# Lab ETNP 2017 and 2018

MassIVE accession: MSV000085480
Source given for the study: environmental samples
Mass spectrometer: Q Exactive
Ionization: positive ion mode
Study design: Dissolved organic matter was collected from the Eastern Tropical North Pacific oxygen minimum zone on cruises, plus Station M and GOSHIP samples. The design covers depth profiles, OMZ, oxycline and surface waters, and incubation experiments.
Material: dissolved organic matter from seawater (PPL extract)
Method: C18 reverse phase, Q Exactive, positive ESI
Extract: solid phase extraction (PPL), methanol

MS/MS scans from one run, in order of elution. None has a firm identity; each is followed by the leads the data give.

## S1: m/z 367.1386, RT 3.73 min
abundant [> 33 %]:
303.124 349.133 367.140 [precursor]
less abundant [8–33 %]:
143.086 [C11H11+] 145.101 [C11H13+] 147.081 [C10H11O+] 157.101 [C12H13+] 159.080 [C11H11O+] 171.117 [C13H15+] 173.096 [C12H13O+] 185.096 [C13H13O+] 187.075 [C12H11O2+] 187.112 [C13H15O+] 189.091 [C12H13O2+] 199.112 [C14H15O+] 201.091 [C13H13O2+] 203.106 [C13H15O2+] 213.129 215.106 [C14H15O2+] 229.123 [C15H17O2+] 239.108 [C16H15O2+] 241.122 [C16H17O2+] 243.102 [C15H15O3+] 243.138 [C16H19O2+] 257.117 [C16H17O3+] 261.112 [C15H17O4+] 267.102 [C17H15O3+] 275.129 [C16H19O4+ (loss of C2H4O4)] 285.113 [C17H17O4+ (loss of CH6O4)] 289.108 [C16H17O5+ (loss of C2H6O3)] 313.107 [C18H17O5+ (loss of 3 H2O)] 321.097 [C16H17O7+ (loss of C2H6O)] 321.137 331.119 349.090 350.126
What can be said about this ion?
Ion C18H23O8+, likely [M+H]+ of C18H22O8; structure open.

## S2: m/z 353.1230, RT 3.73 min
abundant [> 33 %]:
289.108 [C16H17O5+ (loss of CH2O2 + H2O)] 335.115 353.122 [precursor]
less abundant [8–33 %]:
83.049 [C5H7O+] 145.101 [C11H13+] 157.101 [C12H13+] 159.080 [C11H11O+] 161.096 [C11H13O+] 171.117 [C13H15+] 173.096 [C12H13O+] 187.112 [C13H15O+] 189.091 [C12H13O2+] 199.112 [C14H15O+] 201.091 [C13H13O2+] 201.128 [C14H17O+] 205.086 [C12H13O3+] 211.112 [C15H15O+] 215.107 [C14H15O2+] 217.123 [C14H17O2+] 225.091 [C15H13O2+] 229.086 [C14H13O3+] 229.123 [C15H17O2+] 233.118 [C14H17O3+] 243.102 [C15H15O3+] 243.138 245.119 247.097 [C14H15O4+] 261.111 271.096 [C16H15O4+ (loss of CH6O4)] 271.133 289.143 307.121 317.103 317.141 335.158 336.148
Best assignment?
Tentative composition C17H21O8+.

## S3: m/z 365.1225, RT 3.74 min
abundant [> 33 %]:
365.123 [precursor]
less abundant [8–33 %]:
134.058 187.112 [C13H15O+] 199.112 [C14H15O+] 201.092 [C13H13O2+] 213.091 [C14H13O2+] 215.107 [C14H15O2+] 227.107 [C15H15O2+] 241.123 [C16H17O2+] 245.118 [C15H17O3+] 255.102 [C16H15O3+] 257.117 [C16H17O3+] 259.098 [C15H15O4+] 273.113 [C16H17O4+ (loss of C2H4O4)] 283.133 301.109 301.145 319.119 329.103 329.141 347.115 347.160
low abundance [≤ 8 %]:
157.102 [C12H13+] 171.117 [C13H15+] 183.116 [C14H15+] 185.096 [C13H13O+] 197.096 [C14H13O+] 203.106 [C13H15O2+] 211.113 [C15H15O+] 231.101 [C14H15O3+] 231.139 [C15H19O2+] 241.087 [C15H13O3+] 243.101 [C15H15O3+] 283.097 [C17H15O4+ (loss of CH6O4)] 303.123 [C17H19O5+ (loss of CH2O3)] 348.149
Best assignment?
Tentative composition C18H21O8+.

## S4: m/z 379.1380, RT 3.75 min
abundant [> 33 %]:
379.139 [precursor]
less abundant [8–33 %]:
227.107 [C15H15O2+] 255.102 [C16H15O3+] 269.118 [C17H17O3+] 287.129 [C17H19O4+ (loss of C2H4O4)] 315.124 333.138 343.120 361.133
low abundance [≤ 8 %]:
171.080 [C12H11O+] 171.117 [C13H15+] 173.096 [C12H13O+] 183.118 [C14H15+] 187.076 [C12H11O2+] 197.097 [C14H13O+] 199.112 [C14H15O+] 213.091 [C14H13O2+] 215.106 [C14H15O2+] 227.072 229.087 241.122 [C16H17O2+] 245.116 [C15H17O3+] 255.137 271.096 [C16H15O4+] 271.134 [C17H19O3+] 273.113 [C16H17O4+] 287.091 [C16H15O5+ (loss of C3H8O3)] 297.113 [C18H17O4+ (loss of CH6O4)] 315.088 315.158 317.139 [C18H21O5+ (loss of CH2O3)] 333.099 344.112 361.091 361.165 362.125
Which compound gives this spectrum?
Ion C19H23O8+, likely [M+H]+ of C19H22O8; structure open.

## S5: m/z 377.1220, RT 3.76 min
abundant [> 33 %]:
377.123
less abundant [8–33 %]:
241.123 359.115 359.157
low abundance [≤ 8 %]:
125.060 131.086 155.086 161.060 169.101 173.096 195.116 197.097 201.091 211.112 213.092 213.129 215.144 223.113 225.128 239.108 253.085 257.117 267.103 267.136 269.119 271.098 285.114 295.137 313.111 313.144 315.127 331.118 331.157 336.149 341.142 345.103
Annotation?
Tentative composition C19H21O8+. May be an in-source fragment.

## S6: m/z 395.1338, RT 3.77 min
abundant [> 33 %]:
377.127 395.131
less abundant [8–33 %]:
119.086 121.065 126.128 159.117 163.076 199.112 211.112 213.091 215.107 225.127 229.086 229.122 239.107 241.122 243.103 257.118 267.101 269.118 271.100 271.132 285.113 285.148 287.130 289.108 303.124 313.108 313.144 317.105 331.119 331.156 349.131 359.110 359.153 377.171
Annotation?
Small ions: 159.117 C12H15+, 126.128 C8H16N+, 121.065 C8H9O+, 119.086 C9H11+.

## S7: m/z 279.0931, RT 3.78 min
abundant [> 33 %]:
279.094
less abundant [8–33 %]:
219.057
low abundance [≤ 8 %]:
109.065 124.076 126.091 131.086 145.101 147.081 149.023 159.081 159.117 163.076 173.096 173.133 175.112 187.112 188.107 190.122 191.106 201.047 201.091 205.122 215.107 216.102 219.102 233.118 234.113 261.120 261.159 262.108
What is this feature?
Tentative composition C18H16OP+. A better scan would help confirm this.

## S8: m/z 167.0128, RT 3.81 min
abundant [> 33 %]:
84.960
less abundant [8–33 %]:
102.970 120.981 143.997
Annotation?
Reads as inorganic or metal-containing ion.

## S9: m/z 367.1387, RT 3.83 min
abundant [> 33 %]:
303.125 349.132 367.139 [precursor]
less abundant [8–33 %]:
109.065 [C7H9O+] 157.101 [C12H13+] 161.097 [C11H13O+] 173.096 [C12H13O+] 185.096 [C13H13O+] 187.112 [C13H15O+] 199.111 [C14H15O+] 203.107 [C13H15O2+] 213.128 [C15H17O+] 215.107 [C14H15O2+] 229.086 [C14H13O3+] 229.123 [C15H17O2+] 239.107 [C16H15O2+] 241.123 [C16H17O2+] 243.102 [C15H15O3+] 243.138 [C16H19O2+] 247.097 [C14H15O4+] 257.118 [C16H17O3+] 259.134 [C16H19O3+] 261.114 271.098 275.128 [C16H19O4+ (loss of C2H4O4)] 285.113 [C17H17O4+ (loss of CH6O4)] 285.150 303.086 [C16H15O6+ (loss of C2H8O2)] 307.120 313.108 [C18H17O5+ (loss of 3 H2O)] 321.096 [C16H17O7+ (loss of C2H6O)] 321.137 331.120 332.114 349.174 350.122
What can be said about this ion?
Ion C18H23O8+, likely [M+H]+ of C18H22O8; structure open.

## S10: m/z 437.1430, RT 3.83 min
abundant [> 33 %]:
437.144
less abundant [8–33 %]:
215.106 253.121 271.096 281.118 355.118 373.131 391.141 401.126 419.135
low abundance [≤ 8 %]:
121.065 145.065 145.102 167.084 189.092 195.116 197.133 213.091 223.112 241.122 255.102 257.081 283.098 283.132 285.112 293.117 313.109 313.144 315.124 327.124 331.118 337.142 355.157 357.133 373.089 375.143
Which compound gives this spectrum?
Small ions: 121.065 C8H9O+.

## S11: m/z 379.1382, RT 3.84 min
abundant [> 33 %]:
379.140 [precursor]
less abundant [8–33 %]:
157.101 [C12H13+] 201.091 [C13H13O2+] 213.128 [C15H17O+] 227.107 [C15H15O2+] 269.117 [C17H17O3+] 273.113 [C16H17O4+] 287.129 [C17H19O4+ (loss of C2H4O4)] 297.113 [C18H17O4+ (loss of CH6O4)] 315.124 317.139 [C18H21O5+ (loss of CH2O3)] 333.135 [C18H21O6+ (loss of CH2O2)] 343.117 [C19H19O6+ (loss of 2 H2O)] 343.155 361.132 361.172
low abundance [≤ 8 %]:
163.075 [C10H11O2+] 171.116 [C13H15+] 197.097 [C14H13O+] 199.111 [C14H15O+] 213.092 [C14H13O2+] 215.108 [C14H15O2+] 229.086 [C14H13O3+] 241.086 [C15H13O3+] 241.123 [C16H17O2+] 243.101 [C15H15O3+] 245.117 [C15H17O3+] 251.107 [C17H15O2+] 255.102 [C16H15O3+] 259.096 [C15H15O4+] 271.134 [C17H19O3+] 301.111 315.160 319.123 361.092 362.127
What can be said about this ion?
The ion is C19H23O8+.

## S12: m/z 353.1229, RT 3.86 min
abundant [> 33 %]:
243.102 [C15H15O3+] 289.108 307.120 335.115 335.152 353.123 [precursor]
less abundant [8–33 %]:
119.086 [C9H11+] 133.102 [C10H13+] 145.102 [C11H13+] 157.101 [C12H13+] 159.081 [C11H11O+] 161.096 [C11H13O+] 171.117 [C13H15+] 173.096 [C12H13O+] 175.112 [C12H15O+] 187.075 [C12H11O2+] 187.112 [C13H15O+] 191.107 [C12H15O2+] 199.112 [C14H15O+] 201.091 [C13H13O2+] 201.128 [C14H17O+] 203.106 [C13H15O2+] 215.108 219.102 [C13H15O3+] 229.087 [C14H13O3+] 229.123 [C15H17O2+] 233.117 [C14H17O3+] 247.097 [C14H15O4+] 261.110 271.097 [C16H15O4+ (loss of CH6O4)] 271.133 289.145 299.127 317.103 [C17H17O6+ (loss of 2 H2O)] 317.140 336.145
What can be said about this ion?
Ion C17H21O8+, likely [M+H]+ of C17H20O8; structure open.

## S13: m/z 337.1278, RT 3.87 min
abundant [> 33 %]:
273.113 [C16H17O4+ (loss of CH2O2 + H2O)] 319.122 337.130 [precursor]
less abundant [8–33 %]:
119.086 [C9H11+] 133.101 [C10H13+] 143.086 [C11H11+] 157.101 [C12H13+] 159.080 [C11H11O+] 159.118 [C12H15+] 161.096 [C11H13O+] 171.117 [C13H15+] 173.096 [C12H13O+] 175.076 [C11H11O2+] 185.096 [C13H13O+] 185.133 [C14H17+] 187.111 [C13H15O+] 189.091 [C12H13O2+] 199.112 [C14H15O+] 201.091 [C13H13O2+] 201.127 [C14H17O+] 203.106 [C13H15O2+] 213.091 [C14H13O2+] 217.123 [C14H17O2+] 227.107 [C15H15O2+] 229.123 [C15H17O2+] 231.102 [C14H15O3+] 245.081 [C14H13O4+ (loss of C3H8O3)] 245.117 [C15H17O3+ (loss of C2H4O4)] 255.102 [C16H15O3+ (loss of CH6O4)] 273.148 275.129 [C16H19O4+ (loss of CH2O3)] 277.110 291.125 301.109 301.146 319.161
Identity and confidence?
Tentative composition C17H21O7+. A better scan would help confirm this.

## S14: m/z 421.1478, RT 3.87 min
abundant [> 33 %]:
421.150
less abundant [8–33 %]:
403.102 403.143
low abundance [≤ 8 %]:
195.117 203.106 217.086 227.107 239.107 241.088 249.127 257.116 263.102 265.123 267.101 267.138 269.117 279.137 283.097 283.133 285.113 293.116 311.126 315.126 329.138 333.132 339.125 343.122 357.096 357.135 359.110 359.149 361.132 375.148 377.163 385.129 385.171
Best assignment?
Losses from the precursor: HCl to 385.171.

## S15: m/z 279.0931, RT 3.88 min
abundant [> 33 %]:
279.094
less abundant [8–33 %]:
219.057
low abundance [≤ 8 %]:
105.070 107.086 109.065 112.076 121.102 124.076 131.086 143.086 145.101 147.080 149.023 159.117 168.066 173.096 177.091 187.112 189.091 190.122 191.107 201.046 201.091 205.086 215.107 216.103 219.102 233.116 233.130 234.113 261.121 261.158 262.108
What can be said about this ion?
Tentative composition C18H16OP+. A better scan would help confirm this.

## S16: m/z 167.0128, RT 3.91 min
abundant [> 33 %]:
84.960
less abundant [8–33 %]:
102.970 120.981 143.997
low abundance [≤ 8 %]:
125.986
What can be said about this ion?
Reads as inorganic or metal-containing ion.
